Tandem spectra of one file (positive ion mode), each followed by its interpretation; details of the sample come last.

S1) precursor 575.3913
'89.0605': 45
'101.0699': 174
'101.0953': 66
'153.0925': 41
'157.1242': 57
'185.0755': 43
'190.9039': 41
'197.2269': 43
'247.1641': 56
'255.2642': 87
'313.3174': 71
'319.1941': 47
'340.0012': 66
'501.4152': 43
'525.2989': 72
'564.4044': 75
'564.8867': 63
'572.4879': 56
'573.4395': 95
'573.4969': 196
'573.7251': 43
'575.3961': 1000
Low-mass fragments fit 157.1242 C9H17O2+, 101.0699 C4H9N2O+, 89.0605 C4H9O2+. Often a marker: 89.0605 (polyethylene glycol unit); isomers are possible. Formula: undetermined. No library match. Retention time: 8.8 min.

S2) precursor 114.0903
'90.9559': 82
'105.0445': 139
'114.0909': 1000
Best ion formula, uncertain: C6H12NO+. Another ion of the same compound would help confirm this. Retention time: 1.7 min.

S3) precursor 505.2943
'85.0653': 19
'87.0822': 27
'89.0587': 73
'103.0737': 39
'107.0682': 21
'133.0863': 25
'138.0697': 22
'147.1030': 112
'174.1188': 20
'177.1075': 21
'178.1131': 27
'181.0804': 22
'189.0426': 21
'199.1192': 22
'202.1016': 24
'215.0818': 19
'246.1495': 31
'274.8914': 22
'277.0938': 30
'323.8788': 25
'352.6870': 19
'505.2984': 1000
Low-mass fragments fit 89.0587 C4H9O2+, 87.0822 C5H11O+. Often a marker: 89.0587 (polyethylene glycol unit); isomers are possible. Formula: undetermined. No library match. Retention time: 4.6 min.

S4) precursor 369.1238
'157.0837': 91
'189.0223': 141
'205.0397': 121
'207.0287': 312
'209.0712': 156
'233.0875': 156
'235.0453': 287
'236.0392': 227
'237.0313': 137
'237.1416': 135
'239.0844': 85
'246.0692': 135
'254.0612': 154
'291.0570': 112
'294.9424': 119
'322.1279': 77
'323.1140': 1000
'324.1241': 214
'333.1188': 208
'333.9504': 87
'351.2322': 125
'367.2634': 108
Tentative formulas, best first: C15H21N4O5S+ (score 0.08, explains 84%). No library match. Retention time: 1.0 min.

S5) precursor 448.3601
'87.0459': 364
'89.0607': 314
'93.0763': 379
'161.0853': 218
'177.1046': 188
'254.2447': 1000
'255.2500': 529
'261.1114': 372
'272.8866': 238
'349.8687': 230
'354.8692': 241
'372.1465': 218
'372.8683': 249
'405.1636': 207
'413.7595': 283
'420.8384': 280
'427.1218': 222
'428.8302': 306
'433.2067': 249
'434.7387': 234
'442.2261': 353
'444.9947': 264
Low-mass fragments fit 89.0607 C4H9O2+, 87.0459 C4H7O2+. Often a marker: 89.0607 (polyethylene glycol unit); isomers are possible. Formula: undetermined. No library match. Retention time: 6.1 min.

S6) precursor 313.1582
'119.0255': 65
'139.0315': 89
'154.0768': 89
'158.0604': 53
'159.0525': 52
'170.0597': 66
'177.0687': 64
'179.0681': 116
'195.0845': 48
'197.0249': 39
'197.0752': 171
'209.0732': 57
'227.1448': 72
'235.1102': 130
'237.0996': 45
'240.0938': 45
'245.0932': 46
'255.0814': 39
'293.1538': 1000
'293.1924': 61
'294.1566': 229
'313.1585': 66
Losses from the precursor: HF to 293.1538, C6H6 to 235.1102. Formula: undetermined. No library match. Retention time: 0.9 min.

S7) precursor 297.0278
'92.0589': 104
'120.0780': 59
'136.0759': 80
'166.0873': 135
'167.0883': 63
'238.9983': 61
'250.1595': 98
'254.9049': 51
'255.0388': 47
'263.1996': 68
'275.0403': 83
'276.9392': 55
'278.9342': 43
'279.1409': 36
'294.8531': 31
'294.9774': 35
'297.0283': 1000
Best ion formula, uncertain: C13H10N2NaO3S+. Another ion of the same compound would help confirm this. Retention time: 2.0 min.

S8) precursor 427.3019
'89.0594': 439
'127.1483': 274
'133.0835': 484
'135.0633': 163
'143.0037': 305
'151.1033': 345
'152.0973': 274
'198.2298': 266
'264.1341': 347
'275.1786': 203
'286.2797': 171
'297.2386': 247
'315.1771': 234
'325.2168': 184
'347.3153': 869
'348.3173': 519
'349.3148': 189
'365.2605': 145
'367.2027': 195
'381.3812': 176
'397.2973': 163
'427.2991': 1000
Losses from the precursor: C2H8NO4P to 286.2797. Low-mass fragments fit 127.1483 C9H19+, 89.0594 C4H9O2+. Often a marker: 89.0594 (polyethylene glycol unit); isomers are possible. Formula: undetermined. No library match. Retention time: 7.0 min.

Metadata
Sample origin: Homo sapiens
Mass spectrometer: maXis
Preparation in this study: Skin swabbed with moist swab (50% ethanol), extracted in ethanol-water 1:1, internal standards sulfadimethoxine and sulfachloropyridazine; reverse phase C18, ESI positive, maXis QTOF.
Sample: material: facial skin swab; clinical group: healthy; method: C18 reverse phase, ESI positive, maXis; extract: ethanol-water 1:1
Data set: Shiseido skin samples
